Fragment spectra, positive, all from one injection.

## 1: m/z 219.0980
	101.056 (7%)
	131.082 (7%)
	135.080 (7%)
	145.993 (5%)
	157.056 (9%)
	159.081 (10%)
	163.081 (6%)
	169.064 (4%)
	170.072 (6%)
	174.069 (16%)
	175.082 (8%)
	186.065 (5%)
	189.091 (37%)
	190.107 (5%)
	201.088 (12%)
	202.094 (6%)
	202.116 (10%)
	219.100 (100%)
Neutral losses: H2O to 201.088, CH2O to 189.091. Retention time: 176 s.

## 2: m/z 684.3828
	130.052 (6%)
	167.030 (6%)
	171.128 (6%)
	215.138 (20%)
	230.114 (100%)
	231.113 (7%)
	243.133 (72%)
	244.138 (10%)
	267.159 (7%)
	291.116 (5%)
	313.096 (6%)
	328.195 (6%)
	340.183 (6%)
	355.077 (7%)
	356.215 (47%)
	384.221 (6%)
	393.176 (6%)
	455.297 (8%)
Ion C31H54N7O10+, likely [M+H]+ of C31H53N7O10; structure open. This scan alone may not settle the call. Retention time: 178 s.
Annotated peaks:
  215.138 C10H19N2O3+
  231.113 C13H15N2O2+

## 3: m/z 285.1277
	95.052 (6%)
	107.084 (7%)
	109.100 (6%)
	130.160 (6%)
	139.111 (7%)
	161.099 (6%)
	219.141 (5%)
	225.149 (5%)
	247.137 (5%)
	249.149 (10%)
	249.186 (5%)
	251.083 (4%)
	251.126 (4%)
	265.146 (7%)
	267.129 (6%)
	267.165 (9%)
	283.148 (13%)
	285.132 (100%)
Ion formula C12H22NaO6+; adduct and structure open. This ion alone may not settle the call. Retention time: 186 s.

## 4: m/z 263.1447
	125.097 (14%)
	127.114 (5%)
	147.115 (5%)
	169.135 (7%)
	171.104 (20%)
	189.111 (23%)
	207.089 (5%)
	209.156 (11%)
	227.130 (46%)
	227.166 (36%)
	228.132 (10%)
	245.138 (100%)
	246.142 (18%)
Ion formula probably C12H23O6+. This scan alone may not settle the call. Retention time: 186 s.
Annotated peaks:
  125.097 C8H13O+
  171.104 C9H15O3+ loss of C3H8O3
  189.111 C9H17O4+ loss of C3H6O2
  227.130 C12H19O4+ loss of 2 H2O
  245.138 C12H21O5+ loss of H2O

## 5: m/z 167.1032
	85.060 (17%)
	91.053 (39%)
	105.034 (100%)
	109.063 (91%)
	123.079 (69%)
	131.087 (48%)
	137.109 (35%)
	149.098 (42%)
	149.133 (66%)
Not annotated. Retention time: 188 s.

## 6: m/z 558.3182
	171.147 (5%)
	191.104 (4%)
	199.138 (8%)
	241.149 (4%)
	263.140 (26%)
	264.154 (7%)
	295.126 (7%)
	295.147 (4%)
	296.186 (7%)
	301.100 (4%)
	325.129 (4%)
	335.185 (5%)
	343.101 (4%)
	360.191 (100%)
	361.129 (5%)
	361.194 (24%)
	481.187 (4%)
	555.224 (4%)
Tentatively CC(C)C(N)C(=O)NC(C(=O)N1CCCC1C(=O)N1CCCC1C(=O)NC(Cc1ccccc1)C(=O)O)C(C)C or a related isomer (C29H43N5O6, [M+H]+). Class: Polypeptides. This scan alone may not settle the call. Retention time: 194 s.
Annotated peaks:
  191.104 C7H15N2O4+
  241.149 C7H21N4O5+
  263.140 C14H19N2O3+
  264.154 C10H22N3O5+
  295.126 C21H15N2+
  325.129 C17H17N4O3+
Possible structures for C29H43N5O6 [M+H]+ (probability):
  CC(C)C(N)C(=O)NC(C(=O)N1CCCC1C(=O)N1CCCC1C(=O)NC(Cc1ccccc1)C(=O)O)C(C)C: 0.67
  not listed: 0.33

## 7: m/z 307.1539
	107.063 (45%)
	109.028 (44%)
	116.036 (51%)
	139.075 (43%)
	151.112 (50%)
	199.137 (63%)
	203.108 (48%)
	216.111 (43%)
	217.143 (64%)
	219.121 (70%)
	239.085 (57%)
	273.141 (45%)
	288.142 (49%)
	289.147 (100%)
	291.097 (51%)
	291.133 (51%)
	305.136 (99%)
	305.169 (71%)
Neutral losses: H2O to 289.147. Retention time: 198 s.

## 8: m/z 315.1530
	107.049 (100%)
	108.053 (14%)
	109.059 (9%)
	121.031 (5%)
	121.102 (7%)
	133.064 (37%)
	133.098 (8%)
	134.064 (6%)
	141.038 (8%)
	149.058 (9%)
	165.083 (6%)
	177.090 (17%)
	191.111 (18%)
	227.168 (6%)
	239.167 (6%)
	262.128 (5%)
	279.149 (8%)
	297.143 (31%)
Neutral losses: H2O to 297.143. Candidate ion formulas, none certain: C14H23N2O6+ (57% of fragment height). The first would be C14H22N2O6 as [M+H]+. If C14H23N2O6+: fragment formulas: 297.143 C14H21N2O5+, 262.128 C11H20NO6+, 177.090 C11H13O2+, 133.098 C5H13N2O2+, 133.064 C9H9O+, 121.102 C9H13+, 107.049 C7H7O+. Retention time: 204 s.

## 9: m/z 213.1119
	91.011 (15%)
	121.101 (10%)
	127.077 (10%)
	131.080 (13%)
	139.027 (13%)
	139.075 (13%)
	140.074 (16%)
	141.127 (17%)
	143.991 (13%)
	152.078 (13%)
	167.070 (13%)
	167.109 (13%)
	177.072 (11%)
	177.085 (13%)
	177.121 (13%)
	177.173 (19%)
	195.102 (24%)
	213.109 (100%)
Neutral losses: H2O to 195.102, CH2O2 to 167.109. Retention time: 204 s.

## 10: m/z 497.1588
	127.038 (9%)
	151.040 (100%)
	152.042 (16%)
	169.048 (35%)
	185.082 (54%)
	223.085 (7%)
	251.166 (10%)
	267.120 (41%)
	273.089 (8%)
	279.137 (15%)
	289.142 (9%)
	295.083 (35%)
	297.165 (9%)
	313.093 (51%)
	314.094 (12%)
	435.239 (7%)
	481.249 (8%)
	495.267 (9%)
Ion formula probably C23H29O12+. Retention time: 209 s.
Annotated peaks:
  127.038 C6H7O3+
  151.040 C8H7O3+
  169.048 C8H9O4+
  185.082 C9H13O4+
  251.166 C15H23O3+
  267.120 C21H15+
  279.137 C19H19O2+
  289.142 C17H21O4+
  295.083 C14H15O7+
  313.093 C14H17O8+
Possible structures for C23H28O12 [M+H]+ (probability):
  COc1cc(C(=O)OCC2OC(Oc3cc(OC)c(OC)c(OC)c3)C(O)C(O)C2O)ccc1O: 0.14
  not listed: 0.86

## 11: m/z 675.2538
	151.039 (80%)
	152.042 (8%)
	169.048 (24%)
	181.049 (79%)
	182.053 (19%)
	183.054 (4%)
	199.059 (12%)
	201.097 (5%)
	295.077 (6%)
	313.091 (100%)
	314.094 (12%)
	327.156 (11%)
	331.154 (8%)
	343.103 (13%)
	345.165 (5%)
Tentatively COc1cc(CC(CO)C(CO)Cc2ccc(OC3OC(COC(=O)c4ccc(O)c(OC)c4)C(O)C(O)C3O)c(OC)c2)ccc1O or a related isomer (C34H42O14, [M+H]+). Retention time: 221 s.
Annotated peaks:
  151.039 C8H7O3+
  181.049 C9H9O4+
  199.059 C9H11O5+
  295.077 C21H11O2+
  313.091 C14H17O8+
  331.154 C19H23O5+
  343.103 C15H19O9+
  345.165 C27H21+
Possible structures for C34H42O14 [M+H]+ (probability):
  COc1cc(CC(CO)C(CO)Cc2ccc(OC3OC(COC(=O)c4ccc(O)c(OC)c4)C(O)C(O)C3O)c(OC)c2)ccc1O: 0.57
  not listed: 0.43

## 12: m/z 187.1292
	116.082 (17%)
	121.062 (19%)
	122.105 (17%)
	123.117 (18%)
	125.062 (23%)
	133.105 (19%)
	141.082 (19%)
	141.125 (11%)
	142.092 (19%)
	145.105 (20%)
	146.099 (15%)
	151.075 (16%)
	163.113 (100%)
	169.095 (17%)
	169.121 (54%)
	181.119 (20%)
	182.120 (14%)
Neutral losses: H2O to 169.121, CH2O2 to 141.125. Retention time: 221 s.

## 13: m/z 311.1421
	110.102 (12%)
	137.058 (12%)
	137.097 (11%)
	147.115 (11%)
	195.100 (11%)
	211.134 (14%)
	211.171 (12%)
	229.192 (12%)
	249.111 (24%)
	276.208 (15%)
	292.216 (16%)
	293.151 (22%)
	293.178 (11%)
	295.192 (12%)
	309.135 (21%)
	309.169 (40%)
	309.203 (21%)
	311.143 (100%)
Unknown. Retention time: 224 s.

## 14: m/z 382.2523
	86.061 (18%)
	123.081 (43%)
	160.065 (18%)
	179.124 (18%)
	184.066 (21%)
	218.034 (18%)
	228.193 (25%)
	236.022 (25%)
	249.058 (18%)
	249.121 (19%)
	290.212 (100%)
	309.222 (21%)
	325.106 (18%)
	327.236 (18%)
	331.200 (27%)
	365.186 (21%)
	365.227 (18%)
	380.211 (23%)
Neutral losses: NH3 to 365.227. Low-mass fragments fit 86.061 C4H8NO+. Candidate ion formulas, none certain: C20H36N3O2S+ (63% of fragment height). Retention time: 224 s.

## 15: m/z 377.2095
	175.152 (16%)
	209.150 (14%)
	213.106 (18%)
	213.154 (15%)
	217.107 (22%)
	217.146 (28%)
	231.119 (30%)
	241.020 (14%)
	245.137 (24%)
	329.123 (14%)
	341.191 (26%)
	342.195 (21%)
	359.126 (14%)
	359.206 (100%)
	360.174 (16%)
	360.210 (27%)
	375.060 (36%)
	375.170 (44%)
Neutral losses: 2 H2O to 341.191. Retention time: 230 s.

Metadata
Source: Mus musculus
Acquired on: maXis
Study design: Mice with atopic dermatitis model samples grouped G1 to G4 were analysed by LC-MS, alongside cultures of Staphylococcus aureus SA113 extracted with different solvents. Blanks and a standard mix were run for quality control.
Preparation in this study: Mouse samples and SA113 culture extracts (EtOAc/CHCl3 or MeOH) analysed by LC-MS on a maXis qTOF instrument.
This injection: group: G2
Dataset: Staphylococcus aureus SA113 - Mice atopic dermatitis experiments
Repository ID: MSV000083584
